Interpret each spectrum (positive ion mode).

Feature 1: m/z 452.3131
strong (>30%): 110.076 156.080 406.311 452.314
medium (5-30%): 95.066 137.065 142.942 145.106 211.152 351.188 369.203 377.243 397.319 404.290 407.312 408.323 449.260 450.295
Best ion formula, uncertain: C24H42N3O5+. tR 4.5 min.

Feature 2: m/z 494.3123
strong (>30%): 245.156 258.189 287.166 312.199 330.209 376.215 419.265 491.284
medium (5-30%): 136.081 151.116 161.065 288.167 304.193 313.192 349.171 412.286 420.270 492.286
Best ion formula, uncertain: C27H44NO7+. The call may need more than this one scan. tR 4.7 min.

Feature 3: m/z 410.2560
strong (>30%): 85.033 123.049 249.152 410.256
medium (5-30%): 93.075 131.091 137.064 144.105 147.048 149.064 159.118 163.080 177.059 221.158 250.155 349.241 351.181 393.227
Best ion formula, uncertain: C22H36NO6+. tR 4.3 min.

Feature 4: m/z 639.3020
strong (>30%): 345.147 [C18H21N2O5+]
medium (5-30%): 346.149 470.230 [C25H32N3O6+] 522.248 536.237 538.238 [C32H32N3O5+] 540.234 [C28H34N3O8+] 542.254 [C28H36N3O8+] 543.257 639.302 [C33H43N4O9+ precursor]
weak (<5%): 471.232 514.219 524.244 537.242 539.238 [C29H35N2O8+]
Best ion formula, uncertain: C33H43N4O9+. This scan alone may not settle the call. tR 4.3 min.

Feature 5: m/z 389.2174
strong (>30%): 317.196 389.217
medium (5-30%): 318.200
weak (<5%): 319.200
Best ion formula, uncertain: C17H34NaO8+. tR 4.2 min.
Structure candidates for C17H34O8 [M+Na]+, most likely first: 0.37 CCCCOCCOCCOCCOCCOCCOCCC(=O)O; 0.63 something else

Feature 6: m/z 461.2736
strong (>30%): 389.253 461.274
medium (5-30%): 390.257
C21H42NaO9+; most likely C21H42O9 as [M+Na]+. No structure assigned. tR 4.8 min.
Structure candidates for C21H42O9 [M+Na]+, most likely first: 0.24 CC(O)COC(C)COC(C)COC(C)COC(C)COC(C)COCCC(=O)O; 0.11 CC(O)COC(C)COC(C)COC(C)COC(C)COC(C)COC(C)C(=O)O (in silico); 0.65 something else

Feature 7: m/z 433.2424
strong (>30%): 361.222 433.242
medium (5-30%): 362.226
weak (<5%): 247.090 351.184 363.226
C19H38NaO9+; most likely C19H38O9 as [M+Na]+. No structure assigned. tR 4.3 min.
Structure candidates for C19H38O9 [M+Na]+, most likely first: 0.23 CCCCOCCOCCOCCOCCOCCOCCOCCC(=O)O; 0.77 something else

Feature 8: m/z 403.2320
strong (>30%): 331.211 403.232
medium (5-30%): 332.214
C18H36NaO8+; most likely C18H36O8 as [M+Na]+. No structure assigned. tR 4.4 min.
Structure candidates for C18H36O8 [M+Na]+, most likely first: 0.30 CC(O)COC(C)COC(C)COC(C)COC(C)COCCC(=O)O; 0.12 CCC(C)COCCOCCOCCOCCOCCOCCC(=O)O; 0.03 CC(O)COC(C)COC(C)COC(C)COC(C)COC(C)C(=O)O (in silico); 0.55 something else

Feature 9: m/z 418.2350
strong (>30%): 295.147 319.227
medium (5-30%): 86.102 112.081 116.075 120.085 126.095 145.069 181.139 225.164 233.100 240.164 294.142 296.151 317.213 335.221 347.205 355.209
Formula: undetermined. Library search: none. tR 4.3 min.

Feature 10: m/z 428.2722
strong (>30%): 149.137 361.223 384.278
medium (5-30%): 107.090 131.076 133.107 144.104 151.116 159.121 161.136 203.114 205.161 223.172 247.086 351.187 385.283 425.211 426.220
Fragments with one fitting formula: 144.104 C7H14NO2+. Formula: undetermined. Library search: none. tR 4.3 min.

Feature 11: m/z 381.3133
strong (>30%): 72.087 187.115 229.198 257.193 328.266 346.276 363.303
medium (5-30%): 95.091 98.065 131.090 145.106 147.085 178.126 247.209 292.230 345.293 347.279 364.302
Best ion formula, uncertain: C22H41N2O3+. This scan alone may not settle the call. Much of the strong signal is not assigned to this ion. tR 4.6 min.

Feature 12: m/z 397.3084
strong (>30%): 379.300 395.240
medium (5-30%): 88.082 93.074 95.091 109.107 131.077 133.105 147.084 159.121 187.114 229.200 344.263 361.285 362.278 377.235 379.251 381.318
Best ion formula, uncertain: C27H41O2+. The call may need more than this one scan. Much of the strong signal is not assigned to this ion. tR 4.6 min.

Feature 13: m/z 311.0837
strong (>30%): 108.049 [C3H10NOS+] 156.016 156.081 [C11H10N+]
medium (5-30%): 92.055 [C3H10NS+] 154.066 155.073 157.084 173.062 218.027 [C11H8NO2S+] 230.083 245.107 [C12H13N4O2+] 311.084 [C12H15N4O4S+ precursor]
weak (<5%): 125.063 127.054 141.057
[M+H]+ of C12H14N4O4S, probably Sulfadimethoxine, COc1cc(NS(=O)(=O)c2ccc(N)cc2)nc(OC)n1. tR 4.1 min.
Structure candidates for C12H14N4O4S [M+H]+, most likely first: 0.79 Sulfadimethoxine, COc1cc(NS(=O)(=O)c2ccc(N)cc2)nc(OC)n1; 0.09 sulphamoprine, COc1cc(OC)nc(NS(=O)(=O)c2ccc(N)cc2)n1; 0.05 Sulfadoxine, COc1ncnc(NS(=O)(=O)c2ccc(N)cc2)c1OC; 0.07 something else

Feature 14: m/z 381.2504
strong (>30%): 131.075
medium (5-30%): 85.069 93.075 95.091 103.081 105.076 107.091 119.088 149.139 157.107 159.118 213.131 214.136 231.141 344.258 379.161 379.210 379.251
Best ion formula, uncertain: C18H37O8+. This ion alone may not settle the call. Much of the strong signal is not assigned to this ion. tR 4.4 min.

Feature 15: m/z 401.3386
strong (>30%): 331.212 366.304 [C22H40NO3+] 383.330 [C22H43N2O3+] 401.339 [C22H45N2O4+ precursor]
medium (5-30%): 72.086 81.074 95.090 98.065 109.106 242.177 [C13H24NO3+] 267.234 [C17H31O2+] 332.213 348.293 [C22H38NO2+] 349.295 365.316 [C22H41N2O2+] 367.302 382.297 384.315 [C22H42NO4+]
C22H45N2O4+; most likely C22H44N2O4 as [M+H]+. No structure assigned. tR 4.7 min.

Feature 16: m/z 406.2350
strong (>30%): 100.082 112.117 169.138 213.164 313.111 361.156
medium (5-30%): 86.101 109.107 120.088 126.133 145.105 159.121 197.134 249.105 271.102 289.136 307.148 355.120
Best ion formula, uncertain: C21H32N3O5+. This scan alone may not settle the call. Much of the strong signal is not assigned to this ion. tR 4.1 min.

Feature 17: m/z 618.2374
strong (>30%): 148.008 [C4H6NO3S+] 395.258 484.250 485.254 502.262 503.265 520.270 521.273 522.250
medium (5-30%): 337.255 359.237 396.262 462.270 486.253 504.258 536.240 537.241 538.279
Composition C26H45NNaO10S2+; not identified further. tR 4.3 min.

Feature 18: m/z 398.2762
strong (>30%): 331.211 [C17H31O6+]
medium (5-30%): 103.080 131.075 346.088
weak (<5%): 364.288 395.239 396.252
Best ion formula, uncertain: C18H40NO8+. This ion alone may not settle the call. tR 4.5 min.

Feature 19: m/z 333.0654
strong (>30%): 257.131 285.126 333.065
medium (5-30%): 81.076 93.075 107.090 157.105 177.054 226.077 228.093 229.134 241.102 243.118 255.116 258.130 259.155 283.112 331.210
Best ion formula, uncertain: C12H14N4NaO4S+. This scan alone may not settle the call. Much of the strong signal is not assigned to this ion. tR 4.1 min.

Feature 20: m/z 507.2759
strong (>30%): 382.261 507.277 [C23H43N2O8S+ precursor]
medium (5-30%): 85.034 119.089 [C6H15S+] 126.027 137.100 144.107 175.152 185.137 [C11H21S+] 203.146 [C11H23OS+] 221.158 [C11H25O2S+] 222.160 381.278 383.266 435.258 [C20H39N2O6S+] 436.260
weak (<5%): 123.085 162.116
Best ion formula, uncertain: C23H43N2O8S+. tR 4.2 min.

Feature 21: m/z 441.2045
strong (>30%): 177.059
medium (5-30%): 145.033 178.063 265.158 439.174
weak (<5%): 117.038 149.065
[M+H]+ of C24H28N2O6, probably Diferuloyl putrescine, COc1cc(C=CC(=O)NCCCCNC(=O)C=Cc2ccc(O)c(OC)c2)ccc1O. This scan alone may not settle the call. tR 4.3 min.
Structure candidates for C24H28N2O6 [M+H]+, most likely first: 0.78 Diferuloyl putrescine, COc1cc(C=CC(=O)NCCCCNC(=O)C=Cc2ccc(O)c(OC)c2)ccc1O; 0.22 something else

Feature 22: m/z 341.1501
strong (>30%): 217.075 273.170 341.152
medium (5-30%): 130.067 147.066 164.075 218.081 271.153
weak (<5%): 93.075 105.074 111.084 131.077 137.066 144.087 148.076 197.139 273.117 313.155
Best ion formula, uncertain: C17H22N2NaO4+. This ion alone may not settle the call. tR 4.1 min.

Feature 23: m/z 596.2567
strong (>30%): 337.256 462.269 463.272
medium (5-30%): 126.027 199.152 [C12H23S+] 208.068 209.135 213.168 [C13H25S+] 227.147 [C13H23OS+] 319.246 335.239 338.259 460.253 464.270 478.264 480.279
weak (<5%): 227.183 [C14H27S+] 320.247
Tentatively 3-Sulfocholyltaurine, CC(CCC(=O)NCCS(=O)(=O)O)C1CCC2C3C(O)CC4CC(OS(=O)(=O)O)CCC4(C)C3CC(O)C12C or a related isomer (C26H45NO10S2, [M+H]+). tR 4.2 min.
Structure candidates for C26H45NO10S2 [M+H]+, most likely first: 0.40 3-Sulfocholyltaurine, CC(CCC(=O)NCCS(=O)(=O)O)C1CCC2C3C(O)CC4CC(OS(=O)(=O)O)CCC4(C)C3CC(O)C12C; 0.13 CC(CCC(=O)NCCS(=O)(=O)O)C1CCC2C3C(OS(=O)(=O)O)CC4CC(O)CCC4(C)C3CC(O)C12C; 0.06 CC(CCC(=O)NCCS(=O)(=O)O)C1CCC2C3C(OS(=O)(=O)O)C(O)C4CC(O)CCC4(C)C3CCC12C; 0.41 something else

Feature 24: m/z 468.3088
strong (>30%): 110.076 156.081 [C11H10N+] 468.308 [C24H42N3O6+ precursor]
medium (5-30%): 157.083 213.162 [C11H21N2O2+] 344.175 345.182 349.174 422.302 [C23H40N3O4+] 466.292
weak (<5%): 166.091 180.106 285.162 346.182 347.157 465.250 466.192 466.259
Best ion formula, uncertain: C24H42N3O6+. This scan alone may not settle the call. tR 4.2 min.

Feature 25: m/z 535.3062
strong (>30%): 410.291 [C23H40NO5+] 535.307 [C25H47N2O8S+ precursor]
medium (5-30%): 85.034 121.106 126.026 144.106 147.120 [C8H19S+] 249.188 351.220 374.201 [C18H32NO5S+] 409.309 411.296 429.231 463.288 [C22H43N2O6S+] 533.345
weak (<5%): 162.116 447.246 465.251 [C22H41O8S+]
Best ion formula, uncertain: C25H47N2O8S+. tR 4.6 min.
Structure candidates for C25H46N2O8S [M+H]+, most likely first: 0.22 C[N+](C)(C)CC(CC(=O)[O-])OC(=O)CCCCCCCC=CCCCCCC(=O)NCCS(=O)(=O)O (in silico); 0.78 something else

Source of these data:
Organism: Mus musculus
Instrument: impact
Preparation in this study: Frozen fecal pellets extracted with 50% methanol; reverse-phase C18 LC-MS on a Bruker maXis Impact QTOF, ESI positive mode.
Run details: method: LC-MS C18 positive ESI, maXis Impact; infection phase: post; latitude and longitude as deposited: 32.84 N, 117.26 W; health: Chagas disease (infected); treatment: Trypanosoma cruzi infection (CL+Luc); material: feces; extract: 50% methanol; time: day 7 post-infection
